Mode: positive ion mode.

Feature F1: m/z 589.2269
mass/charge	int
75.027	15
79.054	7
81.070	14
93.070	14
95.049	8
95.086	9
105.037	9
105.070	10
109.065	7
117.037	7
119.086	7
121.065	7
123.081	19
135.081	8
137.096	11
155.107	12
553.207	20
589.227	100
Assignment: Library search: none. No formula scored well. Neutral losses: 2 H2O to 553.207. Small ions: 155.107 C9H15O2+, 137.096 C9H13O+, 123.081 C8H11O+, 105.070 C8H9+, 95.086 C7H11+, 95.049 C6H7O+, 93.070 C7H9+, 81.070 C6H9+. Eluted at 4.1 min.

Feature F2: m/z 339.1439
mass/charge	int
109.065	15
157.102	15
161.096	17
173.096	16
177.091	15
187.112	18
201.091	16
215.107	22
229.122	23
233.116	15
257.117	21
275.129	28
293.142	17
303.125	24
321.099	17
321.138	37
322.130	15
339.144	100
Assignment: Peaks explained: 275.129 C16H19O4+, 229.122 C15H17O2+, 215.107 C14H15O2+. C17H23O7+; most likely C17H22O7 as [M+H]+. No structure assigned. Eluted at 4.1 min.

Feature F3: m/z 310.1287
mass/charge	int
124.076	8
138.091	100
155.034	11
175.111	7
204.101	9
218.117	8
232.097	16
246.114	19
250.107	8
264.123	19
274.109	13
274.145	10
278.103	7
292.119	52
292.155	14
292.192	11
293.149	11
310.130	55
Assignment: Main product ions: 292.119 C15H18NO5+, 264.123 C14H18NO4+, 138.091 C8H12NO+. C15H20NO6+; most likely C15H19NO6 as [M+H]+. No structure assigned. Eluted at 4.2 min.

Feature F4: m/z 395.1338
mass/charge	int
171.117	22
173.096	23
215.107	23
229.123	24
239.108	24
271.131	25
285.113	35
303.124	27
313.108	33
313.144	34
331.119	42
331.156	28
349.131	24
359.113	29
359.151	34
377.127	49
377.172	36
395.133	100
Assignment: Assigned ions: 359.113 C19H19O7+, 331.119 C18H19O6+, 313.108 C18H17O5+, 285.113 C17H17O4+, 239.108 C16H15O2+, 229.123 C15H17O2+. C19H23O9+; most likely C19H22O9 as [M+H]+. No structure assigned. Eluted at 4.2 min.

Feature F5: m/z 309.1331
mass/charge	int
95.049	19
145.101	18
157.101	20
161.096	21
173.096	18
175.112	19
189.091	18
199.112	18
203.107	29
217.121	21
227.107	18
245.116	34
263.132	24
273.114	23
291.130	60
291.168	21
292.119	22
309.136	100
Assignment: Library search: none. No formula scored well. Neutral losses: CH2O2 + H2O to 245.116. Small ions: 157.101 C12H13+, 95.049 C6H7O+. Eluted at 4.2 min.

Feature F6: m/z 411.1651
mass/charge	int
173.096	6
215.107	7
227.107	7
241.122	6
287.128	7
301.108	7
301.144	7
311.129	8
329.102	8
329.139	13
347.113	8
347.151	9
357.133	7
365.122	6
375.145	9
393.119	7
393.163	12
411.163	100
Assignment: Peaks explained: 347.113 C18H19O7+, 329.139 C19H21O5+, 329.102 C18H17O6+, 311.129 C19H19O4+. [M+H]+ of C20H26O9; a weak lead is Bruceine D, CC1=CC(=O)C(O)C2(C)C1CC1OC(=O)C(O)C3(O)C4(C)OCC13C2C(O)C4O or something close to it. Eluted at 4.2 min.

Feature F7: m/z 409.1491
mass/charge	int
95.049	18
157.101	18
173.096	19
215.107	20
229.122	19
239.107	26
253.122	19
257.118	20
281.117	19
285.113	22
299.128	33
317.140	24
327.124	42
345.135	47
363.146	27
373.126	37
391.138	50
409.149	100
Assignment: Fragment formulas: 391.138 C20H23O8+, 327.124 C19H19O5+, 299.128 C18H19O4+. [M+H]+ of C20H24O9; a weak lead is Eurycomanone, C=C1C(O)C2(O)OCC34C(CC5C(C)=CC(=O)C(O)C5(C)C23)OC(=O)C(O)C14O or something close to it. Eluted at 4.2 min.
Ranked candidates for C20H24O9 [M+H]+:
Eurycomanone, C=C1C(O)C2(O)OCC34C(CC5C(C)=CC(=O)C(O)C5(C)C23)OC(=O)C(O)C14O: 19%
CC1C(=O)OC2C(O)C34C5CC(C(C)(C)C)C36CC(=O)OC6OC4(C(=O)O5)C12O: 9%
CC1=CC(=O)C(O)C2(C)C1CC1OC(=O)C(O)C3(O)C(C)C4(O)C(=O)OCC13C42: 7%
other: 65%

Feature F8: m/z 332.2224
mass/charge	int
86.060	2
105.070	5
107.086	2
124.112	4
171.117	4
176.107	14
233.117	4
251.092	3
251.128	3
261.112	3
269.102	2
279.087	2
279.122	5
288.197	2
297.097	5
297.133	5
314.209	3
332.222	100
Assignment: Fragments: 233.117 C14H17O3+, 176.107 C11H14NO+, 171.117 C13H15+, 124.112 C8H14N+, 105.070 C8H9+, 86.060 C4H8NO+. Tentative composition C20H30NO3+. Eluted at 4.2 min.

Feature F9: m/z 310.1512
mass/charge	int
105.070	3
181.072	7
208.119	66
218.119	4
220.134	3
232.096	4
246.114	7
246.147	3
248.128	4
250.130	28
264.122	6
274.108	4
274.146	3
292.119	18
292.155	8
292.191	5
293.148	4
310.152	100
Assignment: Peaks explained: 250.130 C11H16N5O2+, 208.119 C9H14N5O+, 181.072 C7H9N4O2+. Tentative composition C13H20N5O4+. Eluted at 4.3 min.

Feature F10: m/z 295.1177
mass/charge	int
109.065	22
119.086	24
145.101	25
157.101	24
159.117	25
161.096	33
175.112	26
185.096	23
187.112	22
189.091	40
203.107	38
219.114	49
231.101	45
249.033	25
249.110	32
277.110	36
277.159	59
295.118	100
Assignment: C15H19O6+; most likely C15H18O6 as [M+H]+. No structure assigned. Eluted at 4.3 min.
Ranked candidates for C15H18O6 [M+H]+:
Merrilactone A, CC12OC3C4(C)C(=O)OCC4(C)C4(CC1O)OC(=O)CC324: 10%
other: 90%

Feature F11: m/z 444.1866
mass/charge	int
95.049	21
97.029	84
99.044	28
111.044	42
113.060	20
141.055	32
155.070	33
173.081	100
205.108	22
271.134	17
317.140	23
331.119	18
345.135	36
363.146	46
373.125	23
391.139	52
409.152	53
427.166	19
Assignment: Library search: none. No formula scored well. Small ions: 173.081 C8H13O4+, 155.070 C8H11O3+, 141.055 C7H9O3+, 113.060 C6H9O2+, 111.044 C6H7O2+, 99.044 C5H7O2+, 97.029 C5H5O2+, 95.049 C6H7O+. Eluted at 4.3 min.

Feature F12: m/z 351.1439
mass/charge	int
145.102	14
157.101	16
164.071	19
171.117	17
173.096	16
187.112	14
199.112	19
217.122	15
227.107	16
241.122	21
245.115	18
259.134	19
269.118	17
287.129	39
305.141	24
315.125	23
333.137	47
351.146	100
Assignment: Fragment formulas: 287.129 C17H19O4+, 269.118 C17H17O3+, 259.134 C16H19O3+, 241.122 C16H17O2+, 199.112 C14H15O+, 171.117 C13H15+. C18H23O7+; most likely C18H22O7 as [M+H]+. No structure assigned. Eluted at 4.3 min.
Ranked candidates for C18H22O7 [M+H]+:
CCc1oc(=O)cc2c1CC1OC(=O)C3(C)C(O)C(O)C(O)C2(C)C13: 19%
CC1C(=O)OC2CC34C5CC(C(C)(C)C)C3C(=O)OC4(C(=O)O5)C21O: 5%
CC(O)C1OC(=O)C=C2C3(C)C(O)CCC4(C)C(=O)OC(C43)C3OC213: 5%
CC(C)c1oc(=O)cc2c1C(O)C1OC(=O)C3CC(O)C(O)C2(C)C31: 4%
other: 67%

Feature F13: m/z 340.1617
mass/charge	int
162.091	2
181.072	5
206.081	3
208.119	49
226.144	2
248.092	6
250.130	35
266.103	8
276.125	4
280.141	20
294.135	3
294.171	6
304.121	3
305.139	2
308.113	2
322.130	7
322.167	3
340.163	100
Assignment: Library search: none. No formula scored well. Neutral losses: C2H4O2 to 280.141, C5H8O4 to 208.119. Eluted at 4.3 min.

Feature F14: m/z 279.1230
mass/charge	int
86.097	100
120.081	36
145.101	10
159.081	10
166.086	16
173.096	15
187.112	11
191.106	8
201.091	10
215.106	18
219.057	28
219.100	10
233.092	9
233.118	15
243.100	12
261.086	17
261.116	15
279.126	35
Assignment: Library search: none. No formula scored well. Neutral losses: CH2O2 to 233.118, CH2O2 + H2O to 215.106. Small ions: 120.081 C8H10N+, 86.097 C5H12N+. Often a marker: 120.081 (phenylalanine immonium), 86.097 (leucine or isoleucine immonium); isomers are possible. Eluted at 4.3 min.

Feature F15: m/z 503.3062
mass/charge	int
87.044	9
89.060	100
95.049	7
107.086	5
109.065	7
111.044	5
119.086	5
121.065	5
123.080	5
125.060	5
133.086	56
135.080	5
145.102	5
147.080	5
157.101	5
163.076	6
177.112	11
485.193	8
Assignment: Likely undecaethylene glycol, OCCOCCOCCOCCOCCOCCOCCOCCOCCOCCOCCO (C22H46O12, [M+H]+). Eluted at 4.3 min.
Ranked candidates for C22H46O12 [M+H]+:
undecaethylene glycol, OCCOCCOCCOCCOCCOCCOCCOCCOCCOCCOCCO: 74%
other: 26%

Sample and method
Source given for the study: environmental samples
Instrument: Q Exactive
Extract: solid phase extraction (PPL), methanol
Method: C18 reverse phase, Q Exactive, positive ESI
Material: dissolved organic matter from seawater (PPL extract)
Dataset: Lab ETNP 2017 and 2018
Accession: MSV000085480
